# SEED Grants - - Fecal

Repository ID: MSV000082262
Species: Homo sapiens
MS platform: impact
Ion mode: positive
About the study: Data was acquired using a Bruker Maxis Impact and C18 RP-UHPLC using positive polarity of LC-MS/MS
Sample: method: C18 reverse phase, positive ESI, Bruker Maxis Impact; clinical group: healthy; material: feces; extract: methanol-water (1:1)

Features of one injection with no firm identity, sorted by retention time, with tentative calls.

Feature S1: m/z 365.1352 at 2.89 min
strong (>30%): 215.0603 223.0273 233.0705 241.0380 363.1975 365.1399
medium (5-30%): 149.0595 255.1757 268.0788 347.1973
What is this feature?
Tentative composition C20H22NaO5+. Another ion of the same compound would help confirm this. Much of the strong signal is not assigned to this ion.

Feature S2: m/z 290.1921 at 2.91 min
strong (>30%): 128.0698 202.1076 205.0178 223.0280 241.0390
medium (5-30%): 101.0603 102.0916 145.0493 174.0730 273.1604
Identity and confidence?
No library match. Formula: undetermined.

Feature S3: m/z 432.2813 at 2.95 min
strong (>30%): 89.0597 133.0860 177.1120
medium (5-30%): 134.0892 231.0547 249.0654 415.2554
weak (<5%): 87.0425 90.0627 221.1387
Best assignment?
[M+NH4]+ of C18H38O10, probably Nonaethylene glycol, OCCOCCOCCOCCOCCOCCOCCOCCOCCO. Class: Organooxygen compounds.
Candidates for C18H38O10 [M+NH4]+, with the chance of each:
Nonaethylene glycol, OCCOCCOCCOCCOCCOCCOCCOCCOCCO: 0.86
something else: 0.14
Peak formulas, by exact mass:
415.2554 C18H39O10+ (loss of NH3)
221.1387 C10H21O5+ (*CCOCCOCCOCCOCCO)
177.1120 C8H17O4+ (*CCOCCOCCOCCO)
133.0860 C6H13O3+ (*CCOCCOCCO)
89.0597 C4H9O2+ (*CCOCCO)

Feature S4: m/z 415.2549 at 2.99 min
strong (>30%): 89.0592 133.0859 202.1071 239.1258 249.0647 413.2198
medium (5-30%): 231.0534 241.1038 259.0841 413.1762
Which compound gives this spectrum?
Ion formula C18H39O10+; adduct and structure open. This scan alone may not settle the call. Much of the strong signal is not assigned to this ion.

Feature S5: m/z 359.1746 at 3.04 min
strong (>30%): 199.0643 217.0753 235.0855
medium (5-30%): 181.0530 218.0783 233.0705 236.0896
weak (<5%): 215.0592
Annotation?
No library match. Tentative formulas, best first: C15H27N4O4S+ 0.09.

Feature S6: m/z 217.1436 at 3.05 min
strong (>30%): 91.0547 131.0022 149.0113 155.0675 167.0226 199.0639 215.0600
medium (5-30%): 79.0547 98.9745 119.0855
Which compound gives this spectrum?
Tentative composition C11H21O4+. Much of the strong signal is not assigned to this ion.

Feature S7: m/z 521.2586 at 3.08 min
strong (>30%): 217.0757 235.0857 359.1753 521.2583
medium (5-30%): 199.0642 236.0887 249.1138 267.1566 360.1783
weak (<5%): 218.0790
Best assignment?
Tentative composition C22H42NaO12+. Another ion of the same compound would help confirm this. Much of the strong signal is not assigned to this ion.

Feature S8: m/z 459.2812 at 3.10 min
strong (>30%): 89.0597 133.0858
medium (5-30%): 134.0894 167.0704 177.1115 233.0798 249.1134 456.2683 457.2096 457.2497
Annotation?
[M+H]+ of C20H42O11, probably decaethylene glycol, OCCOCCOCCOCCOCCOCCOCCOCCOCCOCCO. Class: Organooxygen compounds.
Candidates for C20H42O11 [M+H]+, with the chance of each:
decaethylene glycol, OCCOCCOCCOCCOCCOCCOCCOCCOCCOCCO: 0.81
something else: 0.19
Peak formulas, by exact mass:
249.1134 C14H17O4+
233.0798 C13H13O4+
177.1115 C8H17O4+ (*CCOCCOCCOCCO)
167.0704 C9H11O3+
133.0858 C6H13O3+ (*CCOCCOCCO)
89.0597 C4H9O2+ (*CCOCCO)

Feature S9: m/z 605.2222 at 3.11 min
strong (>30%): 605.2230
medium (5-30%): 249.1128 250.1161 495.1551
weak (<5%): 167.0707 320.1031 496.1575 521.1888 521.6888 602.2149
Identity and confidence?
[M+Na]+ of C28H38O13; probably Lyoniresinol 9'-glucoside, COc1cc(C2c3c(cc(OC)c(O)c3OC)CC(CO)C2COC2OC(CO)C(O)C(O)C2O)cc(OC)c1O or a near isomer.
Candidates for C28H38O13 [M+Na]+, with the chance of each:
Lyoniresinol 9'-glucoside, COc1cc(C2c3c(cc(OC)c(O)c3OC)CC(CO)C2COC2OC(CO)C(O)C(O)C2O)cc(OC)c1O: 0.45
Lyoniresinol 9-glucoside, COc1cc(C2c3c(cc(OC)c(O)c3OC)CC(COC3OC(CO)C(O)C(O)C3O)C2CO)cc(OC)c1O: 0.12
COc1cc(C2c3c(cc(OC)c(OC)c3O)CC(CO)C2COC2OC(CO)C(O)C(O)C2O)cc(OC)c1O: 0.10
COc1cc(C2c3cc(OC)c(OC4OC(CO)C(O)C(O)C4O)c(OC)c3CC(CO)C2CO)cc(OC)c1O: 0.07
COc1cc(C2c3cc(OC)c(O)c(OC)c3CC(CO)C2COC2OC(CO)C(O)C(O)C2O)cc(OC)c1O: 0.07
something else: 0.19
Peak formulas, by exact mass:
495.1551 C23H27O12+ (loss of C5H11NaO)
167.0707 C9H11O3+

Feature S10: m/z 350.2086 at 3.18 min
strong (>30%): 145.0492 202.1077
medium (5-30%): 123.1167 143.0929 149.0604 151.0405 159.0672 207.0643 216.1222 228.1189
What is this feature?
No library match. Tentative formulas, best first: C16H33NO5P+ 0.29; C18H28N3O4+ 0.17.

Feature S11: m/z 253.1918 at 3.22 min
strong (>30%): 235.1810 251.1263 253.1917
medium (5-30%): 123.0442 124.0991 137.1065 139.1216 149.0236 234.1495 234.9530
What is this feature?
Tentative composition C14H25N2O2+.
Peak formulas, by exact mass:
253.1917 precursor
235.1810 C14H23N2O+ (loss of H2O)
139.1216 C8H15N2+ (loss of C6H10O2)
137.1065 C8H13N2+ (loss of C6H12O2)
123.0442 C7H7O2+ (loss of C7H18N2)

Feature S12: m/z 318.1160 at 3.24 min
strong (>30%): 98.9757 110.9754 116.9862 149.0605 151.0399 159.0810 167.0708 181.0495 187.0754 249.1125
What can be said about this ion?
Reads as calcium adduct ion (CaC16H22O4+).

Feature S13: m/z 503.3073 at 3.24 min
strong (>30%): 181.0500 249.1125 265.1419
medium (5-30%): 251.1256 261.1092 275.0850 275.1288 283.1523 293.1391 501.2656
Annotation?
[M+H]+ of C22H46O12, probably undecaethylene glycol, OCCOCCOCCOCCOCCOCCOCCOCCOCCOCCOCCO. Class: Organooxygen compounds. This scan alone may not settle the call.
Candidates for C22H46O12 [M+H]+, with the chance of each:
undecaethylene glycol, OCCOCCOCCOCCOCCOCCOCCOCCOCCOCCOCCO: 0.79
something else: 0.21
Peak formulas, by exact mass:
275.1288 C16H19O4+
265.1419 C15H21O4+
251.1256 C14H19O4+
249.1125 C14H17O4+
181.0500 C9H9O4+

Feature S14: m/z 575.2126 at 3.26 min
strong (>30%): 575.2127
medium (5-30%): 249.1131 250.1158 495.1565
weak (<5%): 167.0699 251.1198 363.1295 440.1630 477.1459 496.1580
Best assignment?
[M+Na]+ of C27H36O12; probably Lyoniside, COc1cc(C2c3c(cc(OC)c(O)c3OC)CC(CO)C2COC2OCC(O)C(O)C2O)cc(OC)c1O or a near isomer.
Candidates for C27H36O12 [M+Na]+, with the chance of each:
Lyoniside, COc1cc(C2c3c(cc(OC)c(O)c3OC)CC(CO)C2COC2OCC(O)C(O)C2O)cc(OC)c1O: 0.25
COc1cc(C2c3c(cc(OC)c(OC4OCC(O)C(O)C4O)c3OC)CC(CO)C2CO)cc(OC)c1O: 0.05
something else: 0.70
Peak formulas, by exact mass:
575.2127 precursor
495.1565 C23H27O12+ (loss of C4H9Na)

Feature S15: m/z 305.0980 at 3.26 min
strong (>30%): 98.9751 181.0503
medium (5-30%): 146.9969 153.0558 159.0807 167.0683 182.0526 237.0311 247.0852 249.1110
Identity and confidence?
Reads as calcium adduct ion (CaC11H23NO4S+).

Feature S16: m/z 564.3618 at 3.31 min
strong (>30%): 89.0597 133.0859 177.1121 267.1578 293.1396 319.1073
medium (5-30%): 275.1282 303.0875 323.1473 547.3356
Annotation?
[M+NH4]+ of C24H50O13, probably dodecaethylene glycol, OCCOCCOCCOCCOCCOCCOCCOCCOCCOCCOCCOCCO.
Candidates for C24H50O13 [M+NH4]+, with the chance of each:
dodecaethylene glycol, OCCOCCOCCOCCOCCOCCOCCOCCOCCOCCOCCOCCO: 0.72
something else: 0.28
Peak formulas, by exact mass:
547.3356 C24H51O13+ (loss of NH3)
293.1396 C16H21O5+
275.1282 C16H19O4+
267.1578 C15H23O4+
177.1121 C8H17O4+ (*CCOCCOCCOCCO)
133.0859 C6H13O3+ (*CCOCCOCCO)
89.0597 C4H9O2+ (*CCOCCO)

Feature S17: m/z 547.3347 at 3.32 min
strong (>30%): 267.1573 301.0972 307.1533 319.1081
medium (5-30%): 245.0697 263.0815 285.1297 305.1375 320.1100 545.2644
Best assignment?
Ion formula C24H51O13+; adduct and structure open. This scan alone may not settle the call. Much of the strong signal is not assigned to this ion.

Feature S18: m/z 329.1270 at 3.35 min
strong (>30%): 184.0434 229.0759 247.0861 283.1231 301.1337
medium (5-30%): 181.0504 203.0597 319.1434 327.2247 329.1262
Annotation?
Reads as metal adduct ion. This scan alone may not settle the call.

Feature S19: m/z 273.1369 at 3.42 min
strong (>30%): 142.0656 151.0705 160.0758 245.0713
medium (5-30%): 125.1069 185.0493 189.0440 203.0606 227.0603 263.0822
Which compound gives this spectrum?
Reads as calcium adduct ion (CaC12H25O4+).

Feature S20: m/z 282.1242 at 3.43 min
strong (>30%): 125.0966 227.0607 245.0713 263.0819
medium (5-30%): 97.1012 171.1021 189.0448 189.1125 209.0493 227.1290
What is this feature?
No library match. Formula: undetermined. By mass alone: 97.1012 C7H13+.

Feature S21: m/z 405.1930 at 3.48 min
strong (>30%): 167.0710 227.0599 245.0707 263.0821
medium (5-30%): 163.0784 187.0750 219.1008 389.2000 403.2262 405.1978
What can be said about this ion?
Tentative composition C22H29O7+. Another ion of the same compound would help confirm this. Much of the strong signal is not assigned to this ion.

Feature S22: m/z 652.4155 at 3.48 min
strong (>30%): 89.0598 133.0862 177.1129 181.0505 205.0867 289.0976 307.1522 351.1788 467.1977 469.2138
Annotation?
Tentative composition C28H62NO15+.
Peak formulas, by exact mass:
467.1977 C16H35O15+ (loss of C12H27N)
205.0867 C12H13O3+
181.0505 C9H9O4+
177.1129 C8H17O4+
133.0862 C6H13O3+
89.0598 C4H9O2+

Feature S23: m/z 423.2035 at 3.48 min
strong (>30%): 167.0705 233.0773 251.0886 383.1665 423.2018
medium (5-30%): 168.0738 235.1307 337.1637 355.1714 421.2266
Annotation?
[M+H]+ of C22H30O8; best candidate, uncertain: 5,5'-Dimethoxysecoisolariciresinol, COc1cc(CC(CO)C(CO)Cc2cc(OC)c(O)c(OC)c2)cc(OC)c1O. This scan alone may not settle the call.
Candidates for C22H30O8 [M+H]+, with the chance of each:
5,5'-Dimethoxysecoisolariciresinol, COc1cc(CC(CO)C(CO)Cc2cc(OC)c(O)c(OC)c2)cc(OC)c1O: 0.53
COc1cc(CC(O)C(O)CC(O)CCc2cc(OC)c(O)c(OC)c2)ccc1O: 0.03
something else: 0.44
Peak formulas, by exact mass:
423.2018 precursor
383.1665 C19H27O8+ (loss of C3H4)
337.1637 C18H25O6+ (loss of C4H6O2)
235.1307 C14H19O3+ (loss of C8H12O5)
167.0705 C9H11O3+

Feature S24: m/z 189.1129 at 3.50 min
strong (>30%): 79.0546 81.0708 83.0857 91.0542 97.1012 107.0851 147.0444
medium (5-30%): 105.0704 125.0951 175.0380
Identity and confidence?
Ion formula C9H17O4+; adduct and structure open.
Peak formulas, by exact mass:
125.0951 C8H13O+ (loss of CH2O2 + H2O)
107.0851 C8H11+ (loss of CH6O4)
105.0704 C8H9+ (loss of CH8O4)
97.1012 C7H13+ (loss of C2H4O4)
91.0542 C7H7+ (loss of C2H10O4)
83.0857 C6H11+ (loss of C3H6O4)
81.0708 C6H9+ (loss of C3H8O4)
79.0546 C6H7+ (loss of C3H10O4)

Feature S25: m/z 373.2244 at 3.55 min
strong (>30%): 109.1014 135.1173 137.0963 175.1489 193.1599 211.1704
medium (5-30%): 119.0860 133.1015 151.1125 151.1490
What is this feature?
Ion C19H33O7+, likely [M+H]+ of C19H32O7; structure open. Class: Fatty Acyls.
Candidates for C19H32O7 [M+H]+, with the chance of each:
CC1=CC(=O)CC(C)(C)C1CCC(C)OC1OC(CO)C(O)C(O)C1O: 0.12
something else: 0.88
Peak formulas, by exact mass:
211.1704 C13H23O2+ (loss of C6H10O5)
193.1599 C13H21O+ (loss of C6H12O6)
175.1489 C13H19+ (loss of C6H14O7)
151.1490 C11H19+
151.1125 C10H15O+
137.0963 C9H13O+
135.1173 C10H15+
133.1015 C10H13+
119.0860 C9H11+
109.1014 C8H13+

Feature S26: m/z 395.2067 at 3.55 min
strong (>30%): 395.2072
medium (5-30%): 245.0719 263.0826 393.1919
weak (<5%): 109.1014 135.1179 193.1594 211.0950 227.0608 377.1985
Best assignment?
Ion formula C19H32NaO7+; adduct and structure open. Another ion of the same compound would help confirm this.

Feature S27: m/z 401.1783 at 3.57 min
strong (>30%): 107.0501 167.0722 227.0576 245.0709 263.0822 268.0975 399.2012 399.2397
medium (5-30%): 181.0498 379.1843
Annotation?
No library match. Formula: undetermined.

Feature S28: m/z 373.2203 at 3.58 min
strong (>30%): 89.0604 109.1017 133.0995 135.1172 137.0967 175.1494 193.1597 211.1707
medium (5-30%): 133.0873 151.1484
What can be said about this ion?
Ion C19H33O7+, likely [M+H]+ of C19H32O7; structure open. This scan alone may not settle the call.
Candidates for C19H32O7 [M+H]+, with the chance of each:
CC1=CC(=O)CC(C)(C)C1CCC(C)OC1OC(CO)C(O)C(O)C1O: 0.11
something else: 0.89
Peak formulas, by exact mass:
211.1707 C13H23O2+ (loss of C6H10O5)
193.1597 C13H21O+ (loss of C6H12O6)
175.1494 C13H19+ (loss of C6H14O7)
151.1484 C11H19+
137.0967 C9H13O+
135.1172 C10H15+
133.0873 C6H13O3+
109.1017 C8H13+
89.0604 C4H9O2+

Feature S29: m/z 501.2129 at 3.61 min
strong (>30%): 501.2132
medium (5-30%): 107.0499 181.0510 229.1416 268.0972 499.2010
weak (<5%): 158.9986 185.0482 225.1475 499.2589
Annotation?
Ion C25H34NaO9+, likely [M+Na]+ of C25H34O9; structure open. This scan alone may not settle the call.
Candidates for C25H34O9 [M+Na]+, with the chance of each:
OCC1OC(OC(CCc2ccc(O)cc2)CC(O)CCc2ccc(O)cc2)C(O)C(O)C1O: 0.37
something else: 0.63
Peak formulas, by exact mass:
501.2132 precursor
181.0510 C9H9O4+
107.0499 C7H7O+

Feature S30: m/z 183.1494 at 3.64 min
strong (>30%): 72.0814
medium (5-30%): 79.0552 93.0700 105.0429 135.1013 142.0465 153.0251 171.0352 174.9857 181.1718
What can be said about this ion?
Tentative composition C10H19N2O+.
Peak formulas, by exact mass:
93.0700 C7H9+ (loss of C3H10N2O)
79.0552 C6H7+ (loss of C4H12N2O)
72.0814 C4H10N+ (loss of C6H9NO)
